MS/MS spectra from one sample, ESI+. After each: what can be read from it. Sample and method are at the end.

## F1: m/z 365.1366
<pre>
[57.0704,8] (C4H9+)
[61.8906,5]
[69.0703,7] (C5H9+)
[73.0286,26] (C3H5O2+)
[81.0699,8] (C6H9+)
[85.0282,5] (C4H5O2+)
[89.0596,12]
[109.1011,7] (C8H13+)
[133.0861,6]
[152.0861,6]
[193.9589,7]
[365.1374,100] (C20H22NaO5+ (precursor))
</pre>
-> Tentatively Di(propylene glycol) dibenzoate, CC(COCC(C)OC(=O)c1ccccc1)OC(=O)c1ccccc1 (C20H22O5, [M+Na]+). Class: Benzene and substituted derivatives. Another ion of the same compound would help confirm this. Confidence 0.57. RT 6.1 min.

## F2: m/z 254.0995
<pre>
[86.0601,4]
[87.0441,66] (C4H7O2+)
[172.0969,100] (C8H14NO3+ loss of C2H3NaO2)
[173.1011,11]
[194.0796,6] (C8H13NNaO3+ loss of C2H4O2)
[254.0997,13] (C10H17NNaO5+ (precursor))
</pre>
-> Tentatively 2-[acetyl(2-acetyloxyethyl)amino]ethyl acetate, CC(=O)OCCN(CCOC(C)=O)C(C)=O (C10H17NO5, [M+Na]+). Class: Carboxylic acids and derivatives. Confidence 0.65. RT 6.1 min.
Ranked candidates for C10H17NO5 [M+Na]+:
  0.65 2-[acetyl(2-acetyloxyethyl)amino]ethyl acetate, CC(=O)OCCN(CCOC(C)=O)C(C)=O
  0.35 other

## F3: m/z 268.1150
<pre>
[73.0287,17] (C3H5O2+)
[85.0290,4]
[87.0442,46] (C4H7O2+)
[90.9768,9]
[98.9842,23]
[101.0597,53] (C5H9O2+)
[172.0969,74] (C8H14NO3+ loss of C3H5NaO2)
[173.0996,4]
[186.1125,100] (C9H16NO3+ loss of C2H3NaO2)
[187.1165,13]
[209.1173,10]
[268.1158,28] (C11H19NNaO5+ (precursor))
</pre>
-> Ion C11H19NNaO5+, likely [M+Na]+ of C11H19NO5; structure open. Class: Carboxylic acids and derivatives. Another ion of the same compound would help confirm this. Confidence 0.85. RT 6.2 min.

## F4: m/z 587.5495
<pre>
[57.0341,6] (C3H5O+)
[59.0496,15] (C3H7O+)
[60.0527,1]
[73.0288,2] (C3H5O2+)
[86.9719,1]
[87.0442,2] (C4H7O2+)
[98.0243,1] (C4H4NO2+)
[115.0752,8] (C6H11O2+)
[117.0907,1] (C6H13O2+)
[215.1979,1]
[350.8977,1]
[420.7777,1]
[453.1901,1]
[587.5492,100] (C36H72N2NaO2+ (precursor))
</pre>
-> [M+Na]+ of C36H72N2O2; probably N-[2-(hexadecanoylamino)ethyl]octadecanamide, CCCCCCCCCCCCCCCCCC(=O)NCCNC(=O)CCCCCCCCCCCCCCC or a near isomer. Class: Fatty Acyls. Another ion of the same compound would help confirm this. Confidence 0.73. RT 6.2 min.

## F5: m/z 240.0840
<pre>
[59.0495,7] (C3H7O+)
[73.0287,11] (C3H5O2+)
[86.0602,3]
[87.0442,70] (C4H7O2+)
[89.0597,23] (C4H9O2+)
[103.0751,5] (C5H11O2+)
[133.0858,10]
[158.0815,26] (C7H12NO3+ loss of C2H3NaO2)
[172.0970,100] (C8H14NO3+ loss of CHNaO2)
[173.1000,6]
[240.0845,10] (C9H15NNaO5+ (precursor))
</pre>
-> Ion C9H15NNaO5+, likely [M+Na]+ of C9H15NO5; structure open. Another ion of the same compound would help confirm this. Confidence 0.75. RT 6.2 min.

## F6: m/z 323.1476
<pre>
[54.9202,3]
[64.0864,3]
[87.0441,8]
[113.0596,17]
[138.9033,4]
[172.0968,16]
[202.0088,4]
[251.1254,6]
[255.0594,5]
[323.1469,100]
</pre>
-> Ion formula probably C15H24NaO6+. A better scan would help confirm this. RT 6.2 min.

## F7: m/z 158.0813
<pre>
[57.0704,5] (C4H9+)
[73.0287,100] (C3H5O2+ loss of C4H7NO)
[74.0321,3]
[86.0602,32] (C4H8NO+ loss of C3H4O2)
[87.0442,15] (C4H7O2+ loss of C3H5NO)
[90.9767,84]
[100.0757,3]
[102.0914,22] (C5H12NO+ loss of C2O2)
[112.0759,4] (C6H10NO+ loss of CH2O2)
[158.0813,61] (C7H12NO3+ (precursor))
</pre>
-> Ion formula probably C7H12NO3+. Confidence 0.81. RT 6.4 min.

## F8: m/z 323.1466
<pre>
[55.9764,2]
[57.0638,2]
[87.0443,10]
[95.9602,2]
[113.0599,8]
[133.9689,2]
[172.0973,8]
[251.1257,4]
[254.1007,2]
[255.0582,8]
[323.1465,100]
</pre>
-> Ion formula probably C15H24NaO6+. A better scan would help confirm this. RT 6.4 min.

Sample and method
Source: Homo sapiens
Mass spectrometer: Q Exactive
Time: day 7
Method: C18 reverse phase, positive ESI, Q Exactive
Extract: ethanol-water (9:1)
Material: oral cavity swab
MassIVE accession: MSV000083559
